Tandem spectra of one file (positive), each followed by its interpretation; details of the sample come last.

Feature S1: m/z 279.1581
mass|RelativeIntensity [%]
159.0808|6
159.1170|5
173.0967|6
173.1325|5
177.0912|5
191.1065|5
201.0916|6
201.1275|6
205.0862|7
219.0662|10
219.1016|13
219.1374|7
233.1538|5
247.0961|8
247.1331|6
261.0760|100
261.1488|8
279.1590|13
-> The ion is C16H23O4+. Some main peaks are unassigned, so the spectrum may be mixed. Eluted at 4.4 min.

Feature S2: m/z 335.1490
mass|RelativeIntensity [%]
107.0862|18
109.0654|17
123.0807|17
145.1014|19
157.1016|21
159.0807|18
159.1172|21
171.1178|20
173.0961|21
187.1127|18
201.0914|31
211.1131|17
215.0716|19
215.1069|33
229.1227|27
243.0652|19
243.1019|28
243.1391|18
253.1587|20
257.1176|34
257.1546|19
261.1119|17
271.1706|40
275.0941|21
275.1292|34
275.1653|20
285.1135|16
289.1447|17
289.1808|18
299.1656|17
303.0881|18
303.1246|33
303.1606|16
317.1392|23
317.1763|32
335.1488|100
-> The ion is C18H23O6+. Confidence 0.99. Eluted at 4.4 min.
Peak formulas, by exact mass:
  335.1488 C18H23O6+ (precursor)
  317.1392 C18H21O5+ (H2O lost)
  303.1246 C17H19O5+ (CH4O lost)
  289.1447 C17H21O4+ (CH2O2 lost)
  285.1135 C17H17O4+ (CH6O2 lost)
  275.1292 C16H19O4+ (C2H4O2 lost)
  257.1546 C17H21O2+ (CH2O4 lost)
  257.1176 C16H17O3+ (C2H6O3 lost)
  243.1391 C16H19O2+ (C2H4O4 lost)
  243.1019 C15H15O3+ (C3H8O3 lost)
  229.1227 C15H17O2+
  215.1069 C14H15O2+
  215.0716 C13H11O3+
  211.1131 C15H15O+
  201.0914 C13H13O2+
  187.1127 C13H15O+
  173.0961 C12H13O+
  171.1178 C13H15+
  159.1172 C12H15+
  159.0807 C11H11O+
  157.1016 C12H13+
  145.1014 C11H13+
  123.0807 C8H11O+
  109.0654 C7H9O+
  107.0862 C8H11+

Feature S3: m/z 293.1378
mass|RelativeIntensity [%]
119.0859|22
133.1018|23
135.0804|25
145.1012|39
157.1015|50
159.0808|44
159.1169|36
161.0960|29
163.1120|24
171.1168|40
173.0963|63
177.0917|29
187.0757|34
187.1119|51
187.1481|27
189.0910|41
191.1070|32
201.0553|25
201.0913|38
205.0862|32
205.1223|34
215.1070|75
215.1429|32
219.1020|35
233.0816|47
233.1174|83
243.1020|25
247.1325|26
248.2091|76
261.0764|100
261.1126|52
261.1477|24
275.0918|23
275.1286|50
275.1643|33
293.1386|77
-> The ion is C16H21O5+. Confidence 1.00. Eluted at 4.5 min.
Peak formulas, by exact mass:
  293.1386 C16H21O5+ (precursor)
  275.1286 C16H19O4+ (H2O lost)
  261.1126 C15H17O4+ (CH4O lost)
  243.1020 C15H15O3+ (CH6O2 lost)
  233.1174 C14H17O3+ (C2H4O2 lost)
  233.0816 C13H13O4+ (C3H8O lost)
  219.1020 C13H15O3+ (C3H6O2 lost)
  215.1070 C14H15O2+ (C2H6O3 lost)
  205.1223 C13H17O2+ (C3H4O3 lost)
  205.0862 C12H13O3+ (C4H8O2 lost)
  201.0913 C13H13O2+ (C3H8O3 lost)
  191.1070 C12H15O2+
  189.0910 C12H13O2+
  187.1481 C14H19+
  187.1119 C13H15O+
  187.0757 C12H11O2+
  177.0917 C11H13O2+
  173.0963 C12H13O+
  171.1168 C13H15+
  163.1120 C11H15O+
  161.0960 C11H13O+
  159.1169 C12H15+
  159.0808 C11H11O+
  157.1015 C12H13+
  145.1012 C11H13+
  135.0804 C9H11O+
  133.1018 C10H13+
  119.0859 C9H11+

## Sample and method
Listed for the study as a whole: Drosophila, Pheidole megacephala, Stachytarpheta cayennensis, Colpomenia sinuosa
Acquired on: Q Exactive
Extract: methanol (100%)
Latitude and longitude as deposited: 21.62 N, 158.01 W
Material: seawater dissolved organic matter
Method: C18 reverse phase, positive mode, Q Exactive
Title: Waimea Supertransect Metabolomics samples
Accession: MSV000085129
